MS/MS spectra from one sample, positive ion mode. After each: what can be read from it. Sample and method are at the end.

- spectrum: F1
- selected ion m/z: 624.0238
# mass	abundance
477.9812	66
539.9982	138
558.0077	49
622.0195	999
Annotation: Reads as inorganic or metal-containing ion. A better scan would help confirm this. (p = 0.66). Observed at 10.9 min.

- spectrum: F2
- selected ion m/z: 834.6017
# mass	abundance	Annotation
124.9990	66	C2H6O4P+
146.9821	165
184.0742	999
185.0799	59
283.0228	41
629.5563	80
651.5352	146
652.5415	79
652.6118	48
687.4869	50
775.5288	72	C45H76O8P+
776.5397	70
776.5779	43
777.5399	45	C45H78O8P+
834.6003	243	precursor
Annotation: Ion C48H85NO8P+, likely [M+H]+ of C48H84NO8P; structure open. (p = 0.85). Observed at 11.3 min.

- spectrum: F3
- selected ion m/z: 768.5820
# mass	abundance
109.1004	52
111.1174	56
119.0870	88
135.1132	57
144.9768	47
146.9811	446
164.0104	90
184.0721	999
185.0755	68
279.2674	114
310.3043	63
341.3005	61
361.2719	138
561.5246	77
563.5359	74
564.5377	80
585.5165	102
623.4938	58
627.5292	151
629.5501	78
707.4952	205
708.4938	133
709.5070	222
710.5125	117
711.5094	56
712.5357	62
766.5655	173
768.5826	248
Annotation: Mass differences fit C3H9N to 709.5070. Small ions: 111.1174 C8H15+. Observed at 11.3 min.

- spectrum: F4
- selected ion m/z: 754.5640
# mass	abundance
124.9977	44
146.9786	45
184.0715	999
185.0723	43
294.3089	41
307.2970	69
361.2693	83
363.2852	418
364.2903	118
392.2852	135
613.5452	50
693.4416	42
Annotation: Tentative composition C43H79NO7P+. The selected precursor is its M+2 isotope peak. (p = 0.56). Observed at 11.5 min.

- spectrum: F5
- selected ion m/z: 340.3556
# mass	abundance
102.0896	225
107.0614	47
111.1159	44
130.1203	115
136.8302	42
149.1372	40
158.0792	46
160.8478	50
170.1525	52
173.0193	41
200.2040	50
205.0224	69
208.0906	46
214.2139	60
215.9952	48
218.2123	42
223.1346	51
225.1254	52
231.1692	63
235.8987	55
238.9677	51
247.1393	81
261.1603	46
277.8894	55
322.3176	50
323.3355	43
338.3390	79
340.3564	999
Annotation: Tentative composition C22H46NO+. Observed at 11.4 min.

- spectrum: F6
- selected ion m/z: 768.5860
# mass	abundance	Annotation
146.9821	170
164.0086	61
184.0735	999
185.0763	48
563.5414	88
707.5027	54
709.5139	187	C41H74O7P+
710.5218	89
768.5888	117	precursor
Annotation: Tentatively the lipid PC O-36:4 (C44H82NO7P, [M+H]+). A better scan would help confirm this. (p = 0.56). Observed at 11.6 min.

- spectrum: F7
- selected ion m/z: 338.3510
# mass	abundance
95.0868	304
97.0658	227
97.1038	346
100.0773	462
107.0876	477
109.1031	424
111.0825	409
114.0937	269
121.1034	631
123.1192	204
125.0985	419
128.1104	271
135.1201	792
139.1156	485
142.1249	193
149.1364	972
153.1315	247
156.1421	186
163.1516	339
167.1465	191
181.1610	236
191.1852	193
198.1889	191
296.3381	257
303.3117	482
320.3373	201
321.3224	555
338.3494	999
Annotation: Mass differences fit NH3 to 321.3224. Small ions: 97.0658 C6H9O+. Observed at 10.6 min.

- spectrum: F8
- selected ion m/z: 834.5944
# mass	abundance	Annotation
138.0526	108
146.9847	412	C4H4O4P+
149.1301	106
184.0730	999
213.7518	100
251.0768	87
291.2687	89	C20H35O+
473.2272	89	C23H38O8P+
524.3014	93
629.5490	316	C41H73O4+
630.5520	195	C37H77NO4P+
647.5928	110
651.5310	605
651.7156	87
652.5298	435
652.5973	390
653.5404	147
685.6635	103
773.5080	93
774.5168	88
774.5778	192	C46H81NO6P+
775.5207	481	C45H76O8P+
776.5266	266	C44H75NO8P+
776.5775	133
777.5334	152
777.5867	208
778.5364	96	C44H77NO8P+
834.5929	705	precursor
Annotation: Probably PC 40:6, C48H84NO8P, as [M+H]+. A better scan would help confirm this. (p = 0.83). Observed at 10.8 min.

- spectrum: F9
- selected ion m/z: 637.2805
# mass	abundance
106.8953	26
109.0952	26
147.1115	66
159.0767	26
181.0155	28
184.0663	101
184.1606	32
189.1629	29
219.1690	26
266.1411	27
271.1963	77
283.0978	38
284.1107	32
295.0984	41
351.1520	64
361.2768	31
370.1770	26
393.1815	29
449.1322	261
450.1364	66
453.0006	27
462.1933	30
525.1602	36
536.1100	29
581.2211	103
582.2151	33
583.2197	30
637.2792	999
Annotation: Mass differences fit C4H8 to 581.2211. Small ions: 147.1115 C6H15N2O2+. Observed at 10.7 min.

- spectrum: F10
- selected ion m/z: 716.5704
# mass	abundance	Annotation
91.0590	54
120.9704	46
135.1186	79
149.1335	53
184.0770	999
185.0829	63
191.1819	43
258.1101	43
263.8840	43
264.2768	48
272.2019	46	C18H26NO+
280.3086	46
282.2775	59	C18H36NO+
304.0236	58
308.3012	56
325.2759	91
326.2818	66
337.2754	61
339.2961	444
340.2971	121
378.2825	69
378.3520	55
575.5134	119
576.5182	65
576.5670	45	C38H74NO2+
577.5294	382
577.6844	46
578.5286	240
Annotation: Tentatively the lipid SM 34:3;O2 (C39H75N2O6P, [M+NH4]+). (p = 0.57). Observed at 11.9 min.

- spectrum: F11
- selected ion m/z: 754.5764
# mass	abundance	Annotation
146.9804	62
184.0737	999
185.0754	65
307.3021	50
339.2935	41
361.2770	59
363.2904	268	C23H39O3+
364.2967	115
392.2906	108
570.5236	71	C38H68NO2+
611.5346	45
613.5599	51
694.5103	73	C40H73NO6P+
754.5860	49
Annotation: Tentative composition C43H81NO7P+. A better scan would help confirm this. (p = 0.60). Observed at 11.9 min.

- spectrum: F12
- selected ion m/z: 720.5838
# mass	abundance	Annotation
184.0723	999
185.0767	96
239.2354	74	C16H31O+
265.2515	51	C18H33O+
279.2659	46	C19H35O+
339.2874	59	C21H39O3+
340.2861	43	C20H38NO3+
359.2583	41	C23H35O3+
577.5150	306	C37H69O4+
578.5181	133
720.5833	51	precursor
Annotation: Tentative composition C40H83NO7P+. A better scan would help confirm this. (p = 0.86). Observed at 12.0 min.

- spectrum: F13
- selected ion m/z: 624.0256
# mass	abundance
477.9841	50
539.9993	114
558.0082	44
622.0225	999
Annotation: Reads as inorganic or metal-containing ion. A better scan would help confirm this. (p = 0.65). Observed at 11.5 min.

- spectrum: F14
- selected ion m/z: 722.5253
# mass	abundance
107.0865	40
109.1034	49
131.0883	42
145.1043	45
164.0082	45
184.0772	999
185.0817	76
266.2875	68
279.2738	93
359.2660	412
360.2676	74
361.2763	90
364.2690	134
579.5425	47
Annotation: Tentative composition C38H77NO9P+. A better scan would help confirm this. Observed at 11.7 min.

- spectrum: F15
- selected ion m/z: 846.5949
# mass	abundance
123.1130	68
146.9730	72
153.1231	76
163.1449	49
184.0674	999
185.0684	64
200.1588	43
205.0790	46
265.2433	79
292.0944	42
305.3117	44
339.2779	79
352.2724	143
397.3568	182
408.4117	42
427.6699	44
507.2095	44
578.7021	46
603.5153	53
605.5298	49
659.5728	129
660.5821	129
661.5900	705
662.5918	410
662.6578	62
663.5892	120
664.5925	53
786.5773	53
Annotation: Tentative composition C49H85NO8P+. Observed at 10.6 min.

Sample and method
Sample origin: Homo sapiens
Acquired on: maXis
Material: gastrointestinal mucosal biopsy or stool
Method: organic extract, maXis
Title: Human dataset
